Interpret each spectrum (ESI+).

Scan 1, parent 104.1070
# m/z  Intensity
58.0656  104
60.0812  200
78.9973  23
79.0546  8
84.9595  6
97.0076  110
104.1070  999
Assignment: Tentatively Choline, C[N+](C)(C)CCO or a related isomer (C5H14NO, [M]+). Elutes at 1.2 min.
Candidates for C5H14NO [M]+, with the chance of each: Choline, C[N+](C)(C)CCO (47%); something else (53%)
Peaks: 104.1070: C5H14NO+ precursor; 60.0812: C3H10N+ (loss of C2H4O); 58.0656: C3H8N+ (loss of C2H6O)

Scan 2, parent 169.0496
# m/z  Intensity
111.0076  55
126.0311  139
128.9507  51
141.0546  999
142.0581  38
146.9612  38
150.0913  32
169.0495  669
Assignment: Likely 2,6-Dimethoxyquinone, COC1=CC(=O)C=C(OC)C1=O (C8H8O4, [M+H]+). Elutes at 1.2 min.
Candidates for C8H8O4 [M+H]+, with the chance of each: 2,6-Dimethoxyquinone, COC1=CC(=O)C=C(OC)C1=O (72%); 2,5-Dimethoxy-1,4-benzoquinone, COC1=CC(=O)C(OC)=CC1=O (8%); 3,5-dimethoxycyclohexa-3,5-diene-1,2-dione, COC1=CC(=O)C(=O)C(OC)=C1 (3%); 4,5-dimethoxycyclohexa-3,5-diene-1,2-dione, COC1=CC(=O)C(=O)C=C1OC (3%); something else (14%)
Peaks: 169.0495: C8H9O4+ precursor; 141.0546: C7H9O3+ (loss of CO); 126.0311: C6H6O3+•; 111.0076: C5H3O3+ (loss of C3H6O)

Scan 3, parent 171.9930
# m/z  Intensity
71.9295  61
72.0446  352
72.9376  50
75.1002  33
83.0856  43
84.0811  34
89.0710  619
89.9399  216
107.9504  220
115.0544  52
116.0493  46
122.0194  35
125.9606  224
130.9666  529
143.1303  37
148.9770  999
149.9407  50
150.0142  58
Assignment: Reads as inorganic or metal-containing ion. Elutes at 1.2 min.

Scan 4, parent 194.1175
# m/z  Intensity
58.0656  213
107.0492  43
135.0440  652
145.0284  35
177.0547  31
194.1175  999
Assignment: Tentatively (4-carboxyphenyl)methyl-trimethylazanium, C[N+](C)(C)Cc1ccc(C(=O)O)cc1 or a related isomer (C11H16NO2, [M]+). Elutes at 1.3 min.
Candidates for C11H16NO2 [M]+, with the chance of each: (4-carboxyphenyl)methyl-trimethylazanium, C[N+](C)(C)Cc1ccc(C(=O)O)cc1 (50%); (3-carboxyphenyl)methyl-trimethylazanium, C[N+](C)(C)Cc1cccc(C(=O)O)c1 (6%); something else (44%)
Peaks: 194.1175: C11H16NO2+ precursor; 135.0440: C8H7O2+ (loss of C3H9N); 107.0492: C7H7O+ (loss of C4H9NO); 58.0656: C3H8N+ (loss of C8H8O2)

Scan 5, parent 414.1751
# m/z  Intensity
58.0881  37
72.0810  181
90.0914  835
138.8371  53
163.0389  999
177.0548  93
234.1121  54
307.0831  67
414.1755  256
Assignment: Ion C19H28NO9+, likely [M+H]+ of C19H27NO9; structure open. Elutes at 1.3 min.
Peaks: 414.1755: C19H28NO9+ precursor; 234.1121: C13H16NO3+ (loss of C6H12O6); 177.0548: C10H9O3+; 163.0389: C9H7O3+; 90.0914: C4H12NO+; 72.0810: C4H10N+

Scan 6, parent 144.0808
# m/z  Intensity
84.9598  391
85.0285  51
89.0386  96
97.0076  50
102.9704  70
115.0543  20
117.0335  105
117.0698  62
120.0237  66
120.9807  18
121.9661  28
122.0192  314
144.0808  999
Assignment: Ion formula probably C10H10N+. Another ion of the same compound would help confirm this. Elutes at 1.4 min.

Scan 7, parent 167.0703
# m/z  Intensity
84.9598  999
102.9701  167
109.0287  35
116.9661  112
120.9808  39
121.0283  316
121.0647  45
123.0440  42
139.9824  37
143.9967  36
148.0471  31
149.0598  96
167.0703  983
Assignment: Ion C9H11O3+, likely [M+H]+ of C9H10O3; structure open. Elutes at 1.5 min.

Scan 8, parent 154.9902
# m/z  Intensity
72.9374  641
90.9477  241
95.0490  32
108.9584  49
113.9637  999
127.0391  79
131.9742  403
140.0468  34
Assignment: Reads as inorganic or metal-containing ion. Elutes at 1.6 min.

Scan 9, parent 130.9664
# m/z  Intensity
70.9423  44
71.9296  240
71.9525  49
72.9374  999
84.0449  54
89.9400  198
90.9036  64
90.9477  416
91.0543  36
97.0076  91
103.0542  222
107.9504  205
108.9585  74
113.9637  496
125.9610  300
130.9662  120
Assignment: Reads as inorganic or metal-containing ion. Elutes at 1.6 min.

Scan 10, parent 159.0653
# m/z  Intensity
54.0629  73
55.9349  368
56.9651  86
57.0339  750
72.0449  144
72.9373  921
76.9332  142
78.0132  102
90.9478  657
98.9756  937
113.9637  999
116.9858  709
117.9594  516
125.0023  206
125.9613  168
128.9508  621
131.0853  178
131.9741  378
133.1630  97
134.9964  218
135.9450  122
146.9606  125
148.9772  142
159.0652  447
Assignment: Ion formula probably C7H11O4+. A better scan would help confirm this. Much of the strong signal is not assigned to this ion. Elutes at 1.6 min.

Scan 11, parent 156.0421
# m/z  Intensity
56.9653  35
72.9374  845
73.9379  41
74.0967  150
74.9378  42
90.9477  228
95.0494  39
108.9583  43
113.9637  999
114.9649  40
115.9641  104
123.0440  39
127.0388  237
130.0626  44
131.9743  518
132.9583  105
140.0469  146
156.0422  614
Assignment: Ion formula probably C8H7NNaO+. Another ion of the same compound would help confirm this. Much of the strong signal is not assigned to this ion. Elutes at 1.7 min.

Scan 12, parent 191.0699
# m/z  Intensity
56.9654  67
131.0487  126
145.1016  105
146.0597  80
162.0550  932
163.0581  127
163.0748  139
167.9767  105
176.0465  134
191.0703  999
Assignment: Composition C11H11O3+; not identified further. Elutes at 1.7 min.

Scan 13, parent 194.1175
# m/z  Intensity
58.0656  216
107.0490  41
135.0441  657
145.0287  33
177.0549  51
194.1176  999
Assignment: Tentatively (4-carboxyphenyl)methyl-trimethylazanium, C[N+](C)(C)Cc1ccc(C(=O)O)cc1 or a related isomer (C11H16NO2, [M]+). Elutes at 1.8 min.
Candidates for C11H16NO2 [M]+, with the chance of each: (4-carboxyphenyl)methyl-trimethylazanium, C[N+](C)(C)Cc1ccc(C(=O)O)cc1 (50%); (3-carboxyphenyl)methyl-trimethylazanium, C[N+](C)(C)Cc1cccc(C(=O)O)c1 (6%); something else (44%)
Peaks: 194.1176: C11H16NO2+ precursor; 135.0441: C8H7O2+ (loss of C3H9N); 107.0490: C7H7O+ (loss of C4H9NO); 58.0656: C3H8N+ (loss of C8H8O2)

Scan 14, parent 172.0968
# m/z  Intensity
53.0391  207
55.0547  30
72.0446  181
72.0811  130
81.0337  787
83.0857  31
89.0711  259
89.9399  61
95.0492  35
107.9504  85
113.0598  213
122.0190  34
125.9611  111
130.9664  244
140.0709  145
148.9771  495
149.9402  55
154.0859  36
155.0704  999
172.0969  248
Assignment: Ion C8H14NO3+, likely [M+H]+ of C8H13NO3; structure open. Elutes at 1.8 min.
Candidates, with the chance of each: 1-(furan-3-yl)-2,2-dimethoxyethanamine, COC(OC)C(N)c1ccoc1 as [M+H]+ (5%); Furfuryl propionate, CCC(=O)OCc1ccco1 as [M+NH4]+ (4%); methyl 1-(3-amino-3-oxopropyl)cyclopropane-1-carboxylate, COC(=O)C1(CCC(N)=O)CC1 as [M+H]+ (3%); something else (88%)
Peaks: 172.0969: C8H14NO3+ precursor; 155.0704: C8H11O3+ (loss of NH3); 140.0709: C7H10NO2+ (loss of CH4O); 113.0598: C6H9O2+ (loss of C2H5NO); 81.0337: C5H5O+ (loss of C3H9NO2); 72.0811: C4H10N+ (loss of C4H4O3); 72.0446: C3H6NO+ (loss of C5H8O2); 53.0391: C4H5+ (loss of C4H9NO3)

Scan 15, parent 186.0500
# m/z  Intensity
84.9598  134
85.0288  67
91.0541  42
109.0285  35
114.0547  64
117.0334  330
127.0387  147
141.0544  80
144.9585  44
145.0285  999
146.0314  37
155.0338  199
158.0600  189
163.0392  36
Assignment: Small ions: 127.0387 C6H7O3+, 114.0547 C5H8NO2+, 85.0288 C4H5O2+. Elutes at 1.8 min.

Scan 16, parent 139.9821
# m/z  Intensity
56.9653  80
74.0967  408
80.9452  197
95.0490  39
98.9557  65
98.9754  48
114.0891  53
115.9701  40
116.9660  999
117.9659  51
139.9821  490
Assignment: Reads as inorganic or metal-containing ion. Elutes at 1.9 min.

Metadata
Source given for the study: C57BL/6N
Instrument: Q Exactive
Time: pre sleep deprivation
Extract: methanol-water (1:1)
Latitude and longitude as deposited: 42.06 N, 87.67 W
Material: rodent bedding
Method: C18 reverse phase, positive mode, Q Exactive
Study: ONR Primary - Stool
Keywords: sleep, GNPS, ONR, Stool, Metabolomics
Repository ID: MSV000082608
